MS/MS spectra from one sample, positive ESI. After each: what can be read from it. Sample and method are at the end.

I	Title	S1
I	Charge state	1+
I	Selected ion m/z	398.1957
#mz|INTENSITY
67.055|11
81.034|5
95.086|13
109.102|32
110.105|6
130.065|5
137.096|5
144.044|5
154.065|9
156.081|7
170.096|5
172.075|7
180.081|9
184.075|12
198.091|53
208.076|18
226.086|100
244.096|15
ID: Best ion formula, uncertain: C23H28NO5+. Elutes at 10.4 min.
Possible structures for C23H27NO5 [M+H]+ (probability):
CC(C)(C)OC(=O)C1CC(OCC#Cc2ccc(C3CCC(=O)NC3=O)cc2)C1: 0.39
COC(=O)C1CCC(COc2coc(CN3Cc4ccccc4C3)cc2=O)CC1: 0.06
something else: 0.55

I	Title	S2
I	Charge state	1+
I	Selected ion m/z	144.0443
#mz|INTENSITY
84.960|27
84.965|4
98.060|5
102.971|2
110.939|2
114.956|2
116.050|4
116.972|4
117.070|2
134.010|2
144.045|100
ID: Best ion formula, uncertain: C9H6NO+. The call may need more than this one scan. Elutes at 10.6 min.

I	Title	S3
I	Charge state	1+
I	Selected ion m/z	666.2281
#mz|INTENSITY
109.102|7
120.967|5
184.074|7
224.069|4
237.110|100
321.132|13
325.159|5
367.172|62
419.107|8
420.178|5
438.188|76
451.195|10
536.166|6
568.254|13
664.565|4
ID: Precursor loses H3PO4 to 568.254. Small ions: 109.102 C8H13+. Elutes at 10.4 min.

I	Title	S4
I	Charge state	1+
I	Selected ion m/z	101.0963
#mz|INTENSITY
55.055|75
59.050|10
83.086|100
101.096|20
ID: Peaks explained: 83.086 C6H11+, 59.050 C3H7O+, 55.055 C4H7+. C6H13O+; most likely C6H12O as [M+H]+. No structure assigned. Elutes at 10.6 min.

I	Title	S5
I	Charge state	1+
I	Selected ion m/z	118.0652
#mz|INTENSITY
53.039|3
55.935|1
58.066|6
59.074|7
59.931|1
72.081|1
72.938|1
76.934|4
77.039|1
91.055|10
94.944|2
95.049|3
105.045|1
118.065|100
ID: Composition C8H8N+; not identified further. Elutes at 10.5 min.

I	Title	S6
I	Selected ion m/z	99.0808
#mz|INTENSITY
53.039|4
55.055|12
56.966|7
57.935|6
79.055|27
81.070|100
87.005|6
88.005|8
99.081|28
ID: Assigned ions: 81.070 C6H9+, 55.055 C4H7+, 53.039 C4H5+. C6H11O+; most likely C6H10O as [M+H]+. No structure assigned. Elutes at 10.6 min.
Possible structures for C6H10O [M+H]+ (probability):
Cyclohexanone, O=C1CCCCC1: 0.10
something else: 0.90

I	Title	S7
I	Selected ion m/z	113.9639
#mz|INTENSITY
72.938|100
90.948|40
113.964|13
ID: Likely iron adduct ion: FeC2H4NO+. Elutes at 10.8 min.

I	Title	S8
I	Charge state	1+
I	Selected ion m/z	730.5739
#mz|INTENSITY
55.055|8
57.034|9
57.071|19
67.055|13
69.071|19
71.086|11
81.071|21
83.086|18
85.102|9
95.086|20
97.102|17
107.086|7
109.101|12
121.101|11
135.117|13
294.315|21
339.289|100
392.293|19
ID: Composition C41H81NO7P+; not identified further. Likely class: Glycerophospholipids. Elutes at 10.7 min.

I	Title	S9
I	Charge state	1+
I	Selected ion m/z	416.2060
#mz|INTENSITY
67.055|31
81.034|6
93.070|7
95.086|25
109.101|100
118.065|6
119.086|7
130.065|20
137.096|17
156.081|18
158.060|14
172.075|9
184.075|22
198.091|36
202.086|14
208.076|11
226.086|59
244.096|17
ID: Best ion formula, uncertain: C23H30NO6+. Elutes at 10.4 min.

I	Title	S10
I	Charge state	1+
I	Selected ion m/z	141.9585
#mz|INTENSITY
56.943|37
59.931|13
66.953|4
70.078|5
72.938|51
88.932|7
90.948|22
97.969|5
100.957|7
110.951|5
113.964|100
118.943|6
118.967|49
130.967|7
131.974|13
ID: Reads as inorganic or metal-containing ion. Elutes at 10.5 min.

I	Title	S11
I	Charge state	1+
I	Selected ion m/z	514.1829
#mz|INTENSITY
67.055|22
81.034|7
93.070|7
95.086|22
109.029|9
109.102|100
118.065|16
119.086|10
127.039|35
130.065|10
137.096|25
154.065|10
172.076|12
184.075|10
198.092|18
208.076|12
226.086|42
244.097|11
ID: Small ions: 137.096 C9H13O+, 130.065 C9H8N+, 127.039 C6H7O3+, 119.086 C9H11+, 118.065 C8H8N+, 109.102 C8H13+, 95.086 C7H11+, 67.055 C5H7+. Elutes at 10.4 min.

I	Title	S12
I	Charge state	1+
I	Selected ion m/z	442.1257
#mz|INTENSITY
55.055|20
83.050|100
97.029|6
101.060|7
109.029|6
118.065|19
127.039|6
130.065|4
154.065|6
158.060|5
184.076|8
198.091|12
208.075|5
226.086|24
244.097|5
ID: Fragments: 226.086 C14H12NO2+, 118.065 C8H8N+, 83.050 C5H7O+, 55.055 C4H7+. [M+H]+ of C19H24NO9P; a weak lead is CC=C(C)C(=O)OCC1OC(n2ccc3ccccc32)C(O)C(OP(=O)(O)O)C1O or something close to it. Elutes at 10.5 min.
Possible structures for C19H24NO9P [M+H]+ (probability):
CC=C(C)C(=O)OCC1OC(n2ccc3ccccc32)C(O)C(OP(=O)(O)O)C1O: 0.32
CC=C(C)C(=O)OC1C(OP(=O)(O)O)C(O)C(CO)OC1n1ccc2ccccc21: 0.17
something else: 0.51

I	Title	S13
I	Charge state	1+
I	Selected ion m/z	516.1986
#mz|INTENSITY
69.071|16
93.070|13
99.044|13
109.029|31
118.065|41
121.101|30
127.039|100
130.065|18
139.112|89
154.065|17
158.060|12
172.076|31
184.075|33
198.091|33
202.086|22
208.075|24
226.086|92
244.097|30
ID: Small ions: 139.112 C9H15O+, 130.065 C9H8N+, 127.039 C6H7O3+, 121.101 C9H13+, 118.065 C8H8N+, 109.029 C6H5O2+, 99.044 C5H7O2+, 69.071 C5H9+. Commonly read as 130.065 (indole methylene), though other structures fit. Elutes at 10.6 min.

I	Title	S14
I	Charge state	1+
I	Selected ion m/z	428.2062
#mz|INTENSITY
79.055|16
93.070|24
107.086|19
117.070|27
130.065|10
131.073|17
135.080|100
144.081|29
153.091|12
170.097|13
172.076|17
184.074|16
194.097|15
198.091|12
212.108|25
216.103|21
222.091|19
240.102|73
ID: C24H30NO6+; most likely C24H29NO6 as [M+H]+. No structure assigned. Elutes at 10.5 min.
Possible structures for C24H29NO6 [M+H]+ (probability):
CCOc1ccc(Cc2cn(C3OC(CO)C(O)C(O)C3O)c3cccc(C)c23)cc1: 0.15
Cc1cccc2c1c(C1OC(CO)C(O)C(O)C1O)cn2Cc1ccc(CCO)cc1: 0.14
Cc1ccc2c(Cc3ccc(CCO)cc3)cn(C3OC(CO)C(O)C(O)C3O)c2c1: 0.07
CCOc1ccc(Cc2cn(C3OC(CO)C(O)C(O)C3O)c3cc(C)ccc23)cc1: 0.05
Cc1cccc2c1c(Cc1ccc(CCO)cc1)cn2C1OC(CO)C(O)C(O)C1O: 0.05
something else: 0.54

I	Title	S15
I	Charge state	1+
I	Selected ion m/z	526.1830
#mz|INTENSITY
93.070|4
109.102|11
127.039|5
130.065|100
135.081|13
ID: Small ions: 135.081 C9H11O+, 130.065 C9H8N+, 127.039 C6H7O3+, 109.102 C8H13+. Commonly read as 130.065 (indole methylene), though other structures fit. Elutes at 10.4 min.

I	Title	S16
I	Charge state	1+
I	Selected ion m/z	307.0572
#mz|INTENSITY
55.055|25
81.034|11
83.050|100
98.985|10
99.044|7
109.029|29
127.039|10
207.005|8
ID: Best ion formula, uncertain: C16H12NaO5+. Another ion of the same compound would help confirm this. Elutes at 10.5 min.

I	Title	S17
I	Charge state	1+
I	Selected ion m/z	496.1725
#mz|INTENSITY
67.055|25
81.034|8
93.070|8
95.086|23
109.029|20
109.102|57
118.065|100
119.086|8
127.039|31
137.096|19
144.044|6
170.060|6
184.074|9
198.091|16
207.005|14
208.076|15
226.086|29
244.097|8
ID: Small ions: 137.096 C9H13O+, 127.039 C6H7O3+, 118.065 C8H8N+, 109.102 C8H13+, 109.029 C6H5O2+, 95.086 C7H11+, 81.034 C5H5O+, 67.055 C5H7+. Elutes at 10.4 min.

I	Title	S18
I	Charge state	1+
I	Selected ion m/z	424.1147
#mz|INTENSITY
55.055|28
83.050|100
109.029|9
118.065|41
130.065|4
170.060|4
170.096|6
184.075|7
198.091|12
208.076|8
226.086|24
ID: Best ion formula, uncertain: C19H23NO8P+. Another ion of the same compound would help confirm this. Elutes at 10.5 min.

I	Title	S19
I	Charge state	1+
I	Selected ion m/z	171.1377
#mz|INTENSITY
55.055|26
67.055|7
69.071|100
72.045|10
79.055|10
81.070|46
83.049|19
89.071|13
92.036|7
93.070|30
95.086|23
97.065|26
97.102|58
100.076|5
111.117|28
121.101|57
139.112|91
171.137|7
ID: Main product ions: 139.112 C9H15O+, 97.102 C7H13+, 69.071 C5H9+. Tentatively the lipid FA 9:1 methyl ester (C10H18O2, [M+H]+). Elutes at 10.5 min.

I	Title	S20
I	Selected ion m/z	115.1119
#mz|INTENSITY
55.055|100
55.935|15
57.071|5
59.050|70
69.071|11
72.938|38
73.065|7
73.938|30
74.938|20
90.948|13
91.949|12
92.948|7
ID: C7H15O+; most likely C7H14O as [M+H]+. No structure assigned. Elutes at 10.7 min.
Possible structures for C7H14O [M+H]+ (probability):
5-Methyl-2-hexanone, CC(=O)CCC(C)C: 0.20
Heptanal, CCCCCCC=O: 0.09
4-methyl-2-hexanone, CCC(C)CC(C)=O: 0.06
3-Heptanone, CCCCC(=O)CC: 0.05
5-Methylhexan-3-one, CCC(=O)CC(C)C: 0.03
something else: 0.57

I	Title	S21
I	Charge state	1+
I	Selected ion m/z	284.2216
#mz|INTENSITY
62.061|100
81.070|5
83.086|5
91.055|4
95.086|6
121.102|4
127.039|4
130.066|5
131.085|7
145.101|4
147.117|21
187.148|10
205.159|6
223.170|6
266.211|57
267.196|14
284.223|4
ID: C16H30NO3+; most likely C16H29NO3 as [M+H]+. No structure assigned. Elutes at 10.8 min.

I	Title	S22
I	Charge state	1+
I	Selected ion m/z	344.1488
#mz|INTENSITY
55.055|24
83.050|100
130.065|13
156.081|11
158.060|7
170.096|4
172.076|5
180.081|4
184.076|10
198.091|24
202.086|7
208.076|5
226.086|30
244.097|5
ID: Best ion formula, uncertain: C19H22NO5+. Elutes at 10.5 min.
Possible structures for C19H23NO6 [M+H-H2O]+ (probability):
CC=C(C)C(=O)OCC1OC(n2ccc3ccccc32)C(O)C(O)C1O: 0.30
something else: 0.70

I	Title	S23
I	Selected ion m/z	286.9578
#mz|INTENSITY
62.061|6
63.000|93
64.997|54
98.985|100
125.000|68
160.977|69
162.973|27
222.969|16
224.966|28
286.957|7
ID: [M+H]+ of C6H12Cl3O4P; best candidate, uncertain: Tris(2-chloroethyl) phosphate, O=P(OCCCl)(OCCCl)OCCCl. The selected precursor is its M+2 isotope peak. Elutes at 10.6 min.

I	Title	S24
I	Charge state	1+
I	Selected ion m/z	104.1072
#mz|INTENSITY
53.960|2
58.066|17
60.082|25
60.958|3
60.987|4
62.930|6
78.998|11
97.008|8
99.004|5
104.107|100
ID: Assigned ions: 60.082 C3H10N+, 58.066 C3H8N+. [M]+ of C5H14NO; probably Choline, C[N+](C)(C)CCO or a near isomer. Likely class: Organonitrogen compounds. Elutes at 10.7 min.
Possible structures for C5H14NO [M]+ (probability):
Choline, C[N+](C)(C)CCO: 0.46
something else: 0.54

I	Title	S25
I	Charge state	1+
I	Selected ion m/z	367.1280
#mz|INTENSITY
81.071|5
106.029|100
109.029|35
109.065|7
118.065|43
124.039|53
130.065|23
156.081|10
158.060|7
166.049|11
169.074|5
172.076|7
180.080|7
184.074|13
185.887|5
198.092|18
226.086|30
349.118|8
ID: C20H19N2O5+; most likely C20H18N2O5 as [M+H]+. No structure assigned. Elutes at 10.6 min.

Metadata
Organism or sample type: Caenorhabditis elegans
MS platform: Q Exactive HF
Preparation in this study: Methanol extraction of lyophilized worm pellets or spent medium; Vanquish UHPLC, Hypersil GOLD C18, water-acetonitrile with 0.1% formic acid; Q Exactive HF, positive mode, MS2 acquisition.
Material: worm body (endo-metabolome)
Genotype: wild type (N2)
Method: MS2 acquisition: top5
Dataset: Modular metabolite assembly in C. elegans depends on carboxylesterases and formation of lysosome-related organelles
